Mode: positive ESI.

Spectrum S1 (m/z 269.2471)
81.0704 73% C6H9+; 83.0861 51% C6H11+; 85.0653 27% C5H9O+; 85.1026 22%; 93.0702 24% C7H9+; 95.0859 87% C7H11+; 97.0652 21% C6H9O+; 97.1015 53% C7H13+;
107.0856 25% C8H11+; 109.1013 60% C8H13+; 111.0807 19% C7H11O+; 111.1170 23% C8H15+; 113.0612 14%; 121.1012 35% C9H13+; 123.1168 34% C9H15+; 135.1167 35% C10H15+;
137.1323 20% C10H17+; 141.0563 21%; 149.1323 31%; 151.1478 14% C11H19+; 157.1010 15%; 159.1167 21%; 163.1481 22%; 173.1320 13%;
187.1113 27%; 209.1325 14%; 211.1476 13%; 213.1275 21%; 227.1429 37%; 228.2316 22%; 233.2258 23%; 240.2319 59%;
251.2405 14%; 253.1945 24%; 254.1662 32%; 269.2472 100% C17H33O2+ precursor
Interpretation: C17H33O2+; most likely C17H32O2 as [M+H]+. No structure assigned. Retention time: 5.6 min.

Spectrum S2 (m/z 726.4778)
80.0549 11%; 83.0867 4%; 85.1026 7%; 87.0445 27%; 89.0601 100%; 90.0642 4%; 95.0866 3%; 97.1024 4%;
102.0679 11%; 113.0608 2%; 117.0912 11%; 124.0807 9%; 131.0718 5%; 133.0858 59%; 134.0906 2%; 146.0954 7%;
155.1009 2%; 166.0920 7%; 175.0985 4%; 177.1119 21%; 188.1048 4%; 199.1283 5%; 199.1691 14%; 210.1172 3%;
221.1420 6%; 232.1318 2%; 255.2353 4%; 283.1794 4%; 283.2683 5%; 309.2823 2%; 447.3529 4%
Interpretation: By mass alone: 89.0601 C4H9O2+, 87.0445 C4H7O2+. Formula: undetermined. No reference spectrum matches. Retention time: 5.5 min.

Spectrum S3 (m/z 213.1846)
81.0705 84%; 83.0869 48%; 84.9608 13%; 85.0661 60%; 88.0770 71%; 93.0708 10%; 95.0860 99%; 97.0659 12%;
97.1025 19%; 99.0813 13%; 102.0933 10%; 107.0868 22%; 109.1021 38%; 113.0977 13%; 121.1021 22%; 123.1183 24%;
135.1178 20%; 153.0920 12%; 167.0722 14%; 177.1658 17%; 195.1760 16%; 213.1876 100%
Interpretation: Losses from the precursor: H2O to 195.1760. By mass alone: 109.1021 C8H13+, 99.0813 C6H11O+, 95.0860 C7H11+, 81.0705 C6H9+. Formula: undetermined. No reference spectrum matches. Retention time: 4.9 min.

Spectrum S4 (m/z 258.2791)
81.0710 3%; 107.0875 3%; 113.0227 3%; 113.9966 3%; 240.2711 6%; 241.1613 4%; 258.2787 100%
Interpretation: Best ion formula, uncertain: C16H36NO+. Retention time: 4.3 min.

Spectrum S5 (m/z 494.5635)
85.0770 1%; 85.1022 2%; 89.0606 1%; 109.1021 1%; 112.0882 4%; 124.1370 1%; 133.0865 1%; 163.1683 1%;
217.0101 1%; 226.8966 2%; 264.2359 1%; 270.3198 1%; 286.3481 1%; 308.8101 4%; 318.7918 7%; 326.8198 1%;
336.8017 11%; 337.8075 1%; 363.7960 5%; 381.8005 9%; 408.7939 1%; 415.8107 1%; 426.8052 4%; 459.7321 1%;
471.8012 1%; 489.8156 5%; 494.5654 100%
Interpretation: Likely inorganic or metal-containing ion. Retention time: 6.3 min.

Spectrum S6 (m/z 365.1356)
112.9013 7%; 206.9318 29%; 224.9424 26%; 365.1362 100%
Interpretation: Composition C20H22NaO5+; not identified further. Another ion of the same compound would help confirm this. Retention time: 4.4 min.

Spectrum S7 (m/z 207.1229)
81.0712 7%; 83.0609 20% C4H7N2+; 85.0774 7%; 86.0606 11% C4H8NO+; 95.0618 9%; 95.0869 7%; 97.0764 18% C5H9N2+; 98.0717 13% C4H8N3+;
109.0763 10% C6H9N2+ (C4H6N2O lost); 110.0715 16% C5H8N3+ (C5H7NO lost); 111.0797 11%; 111.0932 15%; 112.0872 20% C5H10N3+ (C5H5NO lost); 115.9656 12%; 122.0713 18% C6H8N3+ (C4H7NO lost); 123.0933 8%;
124.0869 33% C6H10N3+ (C4H5NO lost); 125.0710 6% C6H9N2O+ (C4H6N2 lost); 136.0887 10%; 137.0821 16% C6H9N4+ (C4H6O lost); 138.1025 11% C7H12N3+ (C3H3NO lost); 148.0867 30% C8H10N3+ (C2H5NO lost); 149.0725 26%; 149.0835 13% C7H9N4+ (C3H6O lost);
150.0680 16%; 150.1044 15%; 163.0976 19% C8H11N4+ (C2H4O lost); 164.0834 8%; 164.0954 7%; 164.1205 9%; 165.0771 7% C7H9N4O+ (C3H6 lost); 165.1133 100% C8H13N4+ (C2H2O lost);
166.0989 22% C8H12N3O+ (C2H3N lost); 166.1107 19% C9H14N2O+•; 191.1315 8%; 207.1267 22% C10H15N4O+ precursor
Interpretation: Best ion formula, uncertain: C10H15N4O+. This scan alone may not settle the call. Retention time: 5.8 min.

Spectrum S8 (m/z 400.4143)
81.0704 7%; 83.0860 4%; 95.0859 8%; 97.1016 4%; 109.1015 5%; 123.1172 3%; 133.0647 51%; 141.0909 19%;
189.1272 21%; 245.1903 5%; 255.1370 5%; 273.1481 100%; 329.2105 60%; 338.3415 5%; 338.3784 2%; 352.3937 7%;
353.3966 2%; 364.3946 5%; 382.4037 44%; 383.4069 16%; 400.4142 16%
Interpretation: Best ion formula, uncertain: C25H54NO2+. Some main peaks are unassigned, so the spectrum may be mixed. Retention time: 5.7 min.

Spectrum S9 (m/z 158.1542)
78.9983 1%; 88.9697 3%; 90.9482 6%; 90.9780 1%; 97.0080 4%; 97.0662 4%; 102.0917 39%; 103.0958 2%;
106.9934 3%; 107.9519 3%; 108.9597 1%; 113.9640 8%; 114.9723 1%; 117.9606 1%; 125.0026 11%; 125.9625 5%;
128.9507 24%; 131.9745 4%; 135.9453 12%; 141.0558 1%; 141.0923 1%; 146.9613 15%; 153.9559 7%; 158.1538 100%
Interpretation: Best ion formula, uncertain: C9H20NO+. Retention time: 4.0 min.

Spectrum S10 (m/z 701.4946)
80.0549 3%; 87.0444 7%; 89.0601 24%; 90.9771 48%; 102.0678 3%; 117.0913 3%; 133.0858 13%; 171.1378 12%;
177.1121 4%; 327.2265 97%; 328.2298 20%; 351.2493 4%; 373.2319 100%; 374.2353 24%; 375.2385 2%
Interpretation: By mass alone: 89.0601 C4H9O2+, 87.0444 C4H7O2+. Formula: undetermined. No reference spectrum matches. Retention time: 5.7 min.

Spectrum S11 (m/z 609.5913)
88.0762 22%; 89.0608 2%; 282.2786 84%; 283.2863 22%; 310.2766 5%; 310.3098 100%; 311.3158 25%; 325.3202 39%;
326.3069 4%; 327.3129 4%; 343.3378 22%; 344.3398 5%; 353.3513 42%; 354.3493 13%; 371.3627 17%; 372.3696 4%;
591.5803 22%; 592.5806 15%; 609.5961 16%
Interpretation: Composition C38H77N2O3+; not identified further. This scan alone may not settle the call. Retention time: 6.3 min.

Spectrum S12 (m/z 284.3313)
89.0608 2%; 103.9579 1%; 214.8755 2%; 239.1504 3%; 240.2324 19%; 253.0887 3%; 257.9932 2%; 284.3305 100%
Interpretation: Best ion formula, uncertain: C19H42N+. This scan alone may not settle the call. Retention time: 3.8 min.

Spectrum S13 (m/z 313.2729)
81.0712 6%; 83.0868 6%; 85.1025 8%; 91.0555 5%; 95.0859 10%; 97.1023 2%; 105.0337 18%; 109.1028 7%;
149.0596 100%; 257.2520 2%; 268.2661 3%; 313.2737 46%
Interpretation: Best ion formula, uncertain: C19H37O3+. Possibly formed in the source. Retention time: 6.5 min.

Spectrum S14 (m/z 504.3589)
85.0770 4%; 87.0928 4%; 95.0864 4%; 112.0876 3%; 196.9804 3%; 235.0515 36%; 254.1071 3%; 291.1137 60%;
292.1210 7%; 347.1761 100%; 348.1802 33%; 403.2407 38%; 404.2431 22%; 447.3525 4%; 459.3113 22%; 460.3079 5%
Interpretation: Candidate ion formulas, none certain: C32H46N3O2+ (67% of fragment height). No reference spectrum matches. Retention time: 6.1 min.

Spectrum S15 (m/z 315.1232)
105.0338 20% C7H5O+; 149.0596 100% C9H9O2+; 150.0650 13%; 232.9299 3%
Interpretation: Likely Diethylene glycol dibenzoate, O=C(OCCOCCOC(=O)c1ccccc1)c1ccccc1 or a close isomer (C18H18O5, [M+H]+). Retention time: 4.0 min.
Candidates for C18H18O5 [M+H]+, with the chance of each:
  Diethylene glycol dibenzoate, O=C(OCCOCCOC(=O)c1ccccc1)c1ccccc1, p=0.42
  other, p=0.58

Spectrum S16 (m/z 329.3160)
85.1031 2%; 88.9924 2%; 90.9773 4%; 95.0866 4% C7H11+; 109.1022 2%; 123.1181 3%; 124.0801 3%; 124.0885 15%;
165.1136 17%; 166.0991 4%; 207.1240 26%; 230.1427 3%; 268.2633 100% C17H34NO+ (C2H7NO lost); 269.2711 25%; 329.3203 9% C19H41N2O2+ precursor
Interpretation: C19H41N2O2+; most likely C19H40N2O2 as [M+H]+. No structure assigned. Retention time: 4.4 min.
Candidates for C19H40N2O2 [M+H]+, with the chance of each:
  N,N-dimethyl-3-(tetradecanoylamino)propan-1-amine oxide, CCCCCCCCCCCCCC(=O)NCCC[N+](C)(C)[O-], p=0.42
  other, p=0.58

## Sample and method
Listed for the study as a whole: Homo sapiens, environmental samples
Instrument: Orbitrap (Q-Exactive)
Preparation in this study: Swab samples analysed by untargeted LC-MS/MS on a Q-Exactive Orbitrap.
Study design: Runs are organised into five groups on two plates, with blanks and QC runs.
Material: swab
Repository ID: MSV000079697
